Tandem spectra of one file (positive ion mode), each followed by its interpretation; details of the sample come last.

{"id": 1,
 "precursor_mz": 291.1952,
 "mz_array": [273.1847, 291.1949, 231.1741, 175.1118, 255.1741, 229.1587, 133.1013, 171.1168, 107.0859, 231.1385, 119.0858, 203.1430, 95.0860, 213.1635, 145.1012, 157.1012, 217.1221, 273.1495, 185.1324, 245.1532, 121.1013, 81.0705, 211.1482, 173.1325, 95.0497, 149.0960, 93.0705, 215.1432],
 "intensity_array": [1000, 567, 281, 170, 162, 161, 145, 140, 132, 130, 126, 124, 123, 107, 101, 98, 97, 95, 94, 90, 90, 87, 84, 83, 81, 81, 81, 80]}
Mass differences fit H2O to 273.1847, 2 H2O to 255.1741, C2H4O2 to 231.1741. C18H27O3+; most likely C18H26O3 as [M+H]+. No structure assigned. Confidence 0.96. tR 543 s.

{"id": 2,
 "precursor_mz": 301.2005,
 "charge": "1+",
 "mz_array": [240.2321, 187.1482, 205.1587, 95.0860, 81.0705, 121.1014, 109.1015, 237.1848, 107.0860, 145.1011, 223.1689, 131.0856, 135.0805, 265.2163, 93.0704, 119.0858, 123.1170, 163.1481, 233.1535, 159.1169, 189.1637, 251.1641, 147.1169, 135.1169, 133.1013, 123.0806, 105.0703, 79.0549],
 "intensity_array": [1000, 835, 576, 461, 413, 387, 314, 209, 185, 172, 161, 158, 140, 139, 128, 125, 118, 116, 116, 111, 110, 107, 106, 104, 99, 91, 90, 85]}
Mass differences fit CH2O2 + H2O to 237.1848. C16H29O5+; most likely C16H28O5 as [M+H]+. No structure assigned. Confidence 0.96. tR 538 s.

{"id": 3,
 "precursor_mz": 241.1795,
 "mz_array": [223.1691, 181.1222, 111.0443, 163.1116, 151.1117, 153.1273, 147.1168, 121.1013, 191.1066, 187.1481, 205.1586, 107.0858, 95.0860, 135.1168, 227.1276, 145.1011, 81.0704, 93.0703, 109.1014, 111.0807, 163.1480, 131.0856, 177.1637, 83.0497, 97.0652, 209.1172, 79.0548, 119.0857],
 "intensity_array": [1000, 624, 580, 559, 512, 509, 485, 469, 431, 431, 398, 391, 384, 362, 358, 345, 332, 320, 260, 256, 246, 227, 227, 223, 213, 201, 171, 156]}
Mass differences fit H2O to 223.1691, 2 H2O to 205.1586, 3 H2O to 187.1481, CH2O2 + H2O to 177.1637. C14H25O3+; most likely C14H24O3 as [M+H]+. No structure assigned. Confidence 0.76. tR 547 s.

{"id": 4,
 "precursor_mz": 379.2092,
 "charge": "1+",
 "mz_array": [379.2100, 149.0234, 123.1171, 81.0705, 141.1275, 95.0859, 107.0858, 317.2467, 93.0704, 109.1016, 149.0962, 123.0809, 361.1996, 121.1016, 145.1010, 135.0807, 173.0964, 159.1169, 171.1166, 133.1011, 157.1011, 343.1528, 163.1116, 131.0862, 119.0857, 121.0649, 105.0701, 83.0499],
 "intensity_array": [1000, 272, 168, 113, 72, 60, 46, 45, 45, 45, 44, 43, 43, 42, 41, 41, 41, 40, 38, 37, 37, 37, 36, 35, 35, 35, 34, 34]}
Mass differences fit H2O to 361.1996. Fragment formulas: 149.0234 C8H5O3+, 141.1275 C9H17O+, 123.1171 C9H15+, 81.0705 C6H9+. C19H32NaO6+; most likely C19H32O6 as [M+Na]+. No structure assigned. Confidence 0.80. tR 542 s.

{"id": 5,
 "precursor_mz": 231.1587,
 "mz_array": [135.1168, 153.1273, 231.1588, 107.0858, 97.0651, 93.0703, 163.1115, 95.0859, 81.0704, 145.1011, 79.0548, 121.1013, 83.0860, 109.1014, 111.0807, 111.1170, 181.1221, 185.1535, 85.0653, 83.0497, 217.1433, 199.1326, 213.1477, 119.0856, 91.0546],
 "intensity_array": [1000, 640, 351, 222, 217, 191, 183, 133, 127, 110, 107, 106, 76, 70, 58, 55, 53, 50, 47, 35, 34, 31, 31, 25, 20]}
Tentatively 11-methoxy-11-oxoundecanoic acid, COC(=O)CCCCCCCCCC(=O)O or a related isomer (C12H22O4, [M+H]+). Confidence 0.51. tR 532 s.
Structure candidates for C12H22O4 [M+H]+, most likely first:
- 11-methoxy-11-oxoundecanoic acid, COC(=O)CCCCCCCCCC(=O)O (0.14)
- Dodecanedioic acid, O=C(O)CCCCCCCCCCC(=O)O (0.13)
- something else (0.73)

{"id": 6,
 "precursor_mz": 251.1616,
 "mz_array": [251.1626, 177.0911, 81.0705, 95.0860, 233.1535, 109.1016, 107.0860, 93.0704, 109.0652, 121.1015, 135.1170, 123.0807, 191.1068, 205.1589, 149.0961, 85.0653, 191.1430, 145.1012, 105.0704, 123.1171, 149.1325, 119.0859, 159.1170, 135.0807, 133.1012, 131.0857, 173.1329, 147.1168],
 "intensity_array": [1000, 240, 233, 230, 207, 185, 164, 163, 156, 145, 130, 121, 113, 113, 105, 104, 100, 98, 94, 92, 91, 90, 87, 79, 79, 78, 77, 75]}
C13H24NaO3+; most likely C13H24O3 as [M+Na]+. No structure assigned. Another ion of the same compound would help confirm this. Confidence 0.83. tR 545 s.

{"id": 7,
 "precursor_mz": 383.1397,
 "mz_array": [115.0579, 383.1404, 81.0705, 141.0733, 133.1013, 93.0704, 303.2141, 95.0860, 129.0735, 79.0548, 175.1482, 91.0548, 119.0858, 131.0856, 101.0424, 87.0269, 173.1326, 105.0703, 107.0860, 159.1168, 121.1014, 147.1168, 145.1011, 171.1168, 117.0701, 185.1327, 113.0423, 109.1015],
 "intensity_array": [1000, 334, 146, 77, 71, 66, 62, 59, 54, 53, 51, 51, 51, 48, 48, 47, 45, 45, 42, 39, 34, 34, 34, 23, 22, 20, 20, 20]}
Small ions: 133.1013 C10H13+, 93.0704 C7H9+, 81.0705 C6H9+. tR 531 s.

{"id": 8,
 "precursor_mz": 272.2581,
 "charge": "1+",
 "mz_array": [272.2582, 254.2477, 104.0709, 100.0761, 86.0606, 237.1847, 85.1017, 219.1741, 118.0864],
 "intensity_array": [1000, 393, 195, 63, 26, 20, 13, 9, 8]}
Mass differences fit H2O to 254.2477. C16H34NO2+; most likely C16H33NO2 as [M+H]+. No structure assigned. Confidence 0.76. tR 547 s.

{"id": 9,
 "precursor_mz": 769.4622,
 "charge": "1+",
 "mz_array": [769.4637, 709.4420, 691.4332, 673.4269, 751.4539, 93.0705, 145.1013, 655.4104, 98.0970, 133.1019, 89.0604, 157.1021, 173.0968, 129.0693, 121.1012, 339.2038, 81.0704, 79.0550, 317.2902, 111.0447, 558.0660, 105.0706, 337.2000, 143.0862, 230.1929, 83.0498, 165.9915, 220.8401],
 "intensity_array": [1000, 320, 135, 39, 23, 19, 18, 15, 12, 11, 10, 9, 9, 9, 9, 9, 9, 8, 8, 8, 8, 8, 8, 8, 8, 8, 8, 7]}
Small ions: 145.1013 C11H13+, 93.0705 C7H9+. tR 547 s.

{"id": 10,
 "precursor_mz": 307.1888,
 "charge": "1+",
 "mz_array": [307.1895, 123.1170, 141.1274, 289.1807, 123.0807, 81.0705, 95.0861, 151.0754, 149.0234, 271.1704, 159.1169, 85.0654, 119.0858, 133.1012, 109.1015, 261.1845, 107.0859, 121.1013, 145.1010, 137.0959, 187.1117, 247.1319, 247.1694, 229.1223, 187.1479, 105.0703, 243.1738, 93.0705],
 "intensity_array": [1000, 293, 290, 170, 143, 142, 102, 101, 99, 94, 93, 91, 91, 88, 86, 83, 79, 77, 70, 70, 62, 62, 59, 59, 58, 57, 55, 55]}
Mass differences fit CH2O2 to 261.1845, C2H4O2 to 247.1694, CH2O2 + H2O to 243.1738. Small ions: 141.1274 C9H17O+, 123.1170 C9H15+, 123.0807 C8H11O+. tR 537 s.

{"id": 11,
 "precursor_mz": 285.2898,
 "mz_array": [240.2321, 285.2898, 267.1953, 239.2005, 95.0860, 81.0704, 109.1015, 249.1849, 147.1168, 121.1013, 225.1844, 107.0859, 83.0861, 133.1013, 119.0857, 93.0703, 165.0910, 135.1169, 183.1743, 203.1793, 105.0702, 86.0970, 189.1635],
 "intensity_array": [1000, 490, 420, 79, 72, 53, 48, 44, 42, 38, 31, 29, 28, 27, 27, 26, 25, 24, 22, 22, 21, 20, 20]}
Mass differences fit C2H7N to 240.2321. Fragments: 240.2321 C15H30NO+, 147.1168 C11H15+, 109.1015 C8H13+, 95.0860 C7H11+, 81.0704 C6H9+. [M+H]+ of C17H36N2O; probably N-[3-(Dimethylamino)propyl]dodecanamide, CCCCCCCCCCCC(=O)NCCCN(C)C or a near isomer. Confidence 0.71. tR 530 s.
Structure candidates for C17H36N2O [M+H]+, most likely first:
- N-[3-(Dimethylamino)propyl]dodecanamide, CCCCCCCCCCCC(=O)NCCCN(C)C (0.71)
- something else (0.29)

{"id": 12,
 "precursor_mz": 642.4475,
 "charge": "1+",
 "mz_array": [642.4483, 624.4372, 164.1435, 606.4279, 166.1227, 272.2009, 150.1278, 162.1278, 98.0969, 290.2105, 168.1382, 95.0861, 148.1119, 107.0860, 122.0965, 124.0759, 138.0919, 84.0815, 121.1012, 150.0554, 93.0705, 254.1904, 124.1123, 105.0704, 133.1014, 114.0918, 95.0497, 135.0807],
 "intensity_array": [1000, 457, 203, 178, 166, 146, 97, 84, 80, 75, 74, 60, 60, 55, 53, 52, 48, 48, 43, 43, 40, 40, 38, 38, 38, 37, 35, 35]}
Mass differences fit 2 H2O to 606.4279. Best ion formula, uncertain: C37H60N3O6+. Confidence 0.54. tR 544 s.

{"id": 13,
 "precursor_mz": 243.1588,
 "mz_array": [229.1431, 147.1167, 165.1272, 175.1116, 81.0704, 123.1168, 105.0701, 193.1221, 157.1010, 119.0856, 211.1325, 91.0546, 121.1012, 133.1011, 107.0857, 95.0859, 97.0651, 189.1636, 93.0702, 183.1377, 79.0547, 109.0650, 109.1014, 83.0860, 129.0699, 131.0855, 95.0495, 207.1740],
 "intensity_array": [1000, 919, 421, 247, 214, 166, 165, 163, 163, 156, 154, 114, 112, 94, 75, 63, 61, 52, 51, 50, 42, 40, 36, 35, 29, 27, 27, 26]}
Mass differences fit CH4O to 211.1325. A weak lead: FA 12:2;O2 methyl ester, C13H22O4, [M+H]+. Confidence 0.55. tR 533 s.

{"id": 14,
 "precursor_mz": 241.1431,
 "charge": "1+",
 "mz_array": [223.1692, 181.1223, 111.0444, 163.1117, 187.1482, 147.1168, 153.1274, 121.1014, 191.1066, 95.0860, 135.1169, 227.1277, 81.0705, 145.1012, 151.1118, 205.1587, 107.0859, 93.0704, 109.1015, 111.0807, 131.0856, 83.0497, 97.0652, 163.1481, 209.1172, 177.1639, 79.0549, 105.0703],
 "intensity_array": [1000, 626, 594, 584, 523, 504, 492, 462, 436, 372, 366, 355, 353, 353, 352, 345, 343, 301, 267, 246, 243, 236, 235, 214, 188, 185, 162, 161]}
Mass differences fit CH4O to 209.1172, C2H4O2 to 181.1223, C5H8O4 to 109.1015, C6H10O4 to 95.0860. The ion is C13H21O4+. Confidence 0.99. tR 547 s.
Structure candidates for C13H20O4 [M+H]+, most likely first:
- methyl 7-(3-hydroxy-5-oxocyclopenten-1-yl)heptanoate, COC(=O)CCCCCCC1=CC(O)CC1=O (0.09)
- methyl 7-(2,5-dioxocyclopentyl)heptanoate, COC(=O)CCCCCCC1C(=O)CCC1=O (0.09)
- methyl 7-(2-methyl-5-oxo-2H-furan-4-yl)heptanoate, COC(=O)CCCCCCC1=CC(C)OC1=O (0.04)
- methyl 7-(4-hydroxy-5-oxocyclopenten-1-yl)heptanoate, COC(=O)CCCCCCC1=CCC(O)C1=O (0.04)
- something else (0.74)

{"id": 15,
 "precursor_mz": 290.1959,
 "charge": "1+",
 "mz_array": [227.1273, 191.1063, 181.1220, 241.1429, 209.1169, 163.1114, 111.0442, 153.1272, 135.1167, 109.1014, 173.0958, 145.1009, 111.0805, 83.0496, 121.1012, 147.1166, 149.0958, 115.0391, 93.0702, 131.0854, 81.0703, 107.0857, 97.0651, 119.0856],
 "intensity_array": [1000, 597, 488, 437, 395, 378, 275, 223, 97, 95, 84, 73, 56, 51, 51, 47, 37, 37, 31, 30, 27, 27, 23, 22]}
Fragment formulas: 209.1169 C12H17O3+, 191.1063 C12H15O2+, 181.1220 C11H17O2+. C14H28NO5+; most likely C14H24O5 as [M+NH4]+. No structure assigned. Confidence 1.00. tR 545 s.

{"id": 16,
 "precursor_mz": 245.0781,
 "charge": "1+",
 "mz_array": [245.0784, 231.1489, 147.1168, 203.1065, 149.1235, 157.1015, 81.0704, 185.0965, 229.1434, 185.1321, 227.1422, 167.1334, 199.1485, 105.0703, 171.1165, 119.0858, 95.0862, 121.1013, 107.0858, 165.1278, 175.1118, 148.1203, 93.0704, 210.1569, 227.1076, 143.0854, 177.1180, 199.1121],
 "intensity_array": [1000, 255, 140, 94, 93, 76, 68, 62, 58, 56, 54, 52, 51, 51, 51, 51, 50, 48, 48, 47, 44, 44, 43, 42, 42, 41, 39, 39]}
Peaks explained: 119.0858 C9H11+, 105.0703 C8H9+, 81.0704 C6H9+. C12H14NaO4+; most likely C12H14O4 as [M+Na]+. No structure assigned. tR 533 s.

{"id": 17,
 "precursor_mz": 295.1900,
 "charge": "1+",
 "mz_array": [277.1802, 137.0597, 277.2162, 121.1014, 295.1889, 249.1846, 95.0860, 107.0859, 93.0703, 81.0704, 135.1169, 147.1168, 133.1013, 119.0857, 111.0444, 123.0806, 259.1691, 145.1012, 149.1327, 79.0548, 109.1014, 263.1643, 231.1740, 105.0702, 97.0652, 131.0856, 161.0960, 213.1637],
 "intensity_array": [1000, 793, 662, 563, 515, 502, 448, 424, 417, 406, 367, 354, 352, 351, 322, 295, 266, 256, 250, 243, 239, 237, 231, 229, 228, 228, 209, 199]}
Mass differences fit H2O to 277.1802, 2 H2O to 259.1691, CH2O2 to 249.1846, C6H10O4 to 149.1327. Small ions: 121.1014 C9H13+, 107.0859 C8H11+, 95.0860 C7H11+. tR 532 s.

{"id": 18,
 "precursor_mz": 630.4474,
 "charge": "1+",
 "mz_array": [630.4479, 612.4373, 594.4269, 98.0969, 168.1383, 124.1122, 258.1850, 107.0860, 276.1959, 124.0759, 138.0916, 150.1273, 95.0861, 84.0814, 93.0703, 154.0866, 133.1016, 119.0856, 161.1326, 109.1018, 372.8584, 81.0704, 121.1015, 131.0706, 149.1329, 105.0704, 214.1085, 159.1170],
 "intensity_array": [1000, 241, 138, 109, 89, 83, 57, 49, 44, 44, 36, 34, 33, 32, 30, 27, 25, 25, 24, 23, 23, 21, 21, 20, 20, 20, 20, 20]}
C36H60N3O6+; most likely C36H59N3O6 as [M+H]+. No structure assigned. Confidence 0.87. tR 538 s.

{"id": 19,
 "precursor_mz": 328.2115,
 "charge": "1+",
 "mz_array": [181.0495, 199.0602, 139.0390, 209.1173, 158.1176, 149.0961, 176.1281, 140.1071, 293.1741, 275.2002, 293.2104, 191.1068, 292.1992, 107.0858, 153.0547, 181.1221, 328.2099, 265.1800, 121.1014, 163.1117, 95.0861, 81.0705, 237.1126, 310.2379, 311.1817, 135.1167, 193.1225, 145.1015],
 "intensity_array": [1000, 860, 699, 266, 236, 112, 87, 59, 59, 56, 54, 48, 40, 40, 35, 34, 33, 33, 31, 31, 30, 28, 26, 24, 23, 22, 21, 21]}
The ion is C17H30NO5+. Confidence 0.92. tR 549 s.

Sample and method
Source given for the study: environmental samples
MS platform: Q Exactive
Storage ph: 2
Time: 20 h
Treatment: xenobiotic mix spike
Setting: coastal seawater pier
Dose: 10 ng
Material: seawater extracted on PPL resin
Title: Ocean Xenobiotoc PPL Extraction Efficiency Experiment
Tags: DOM, Xenobiotics, PPL Solid Phase Extraction, Extraction Efficiency, Non-Targeted Screening
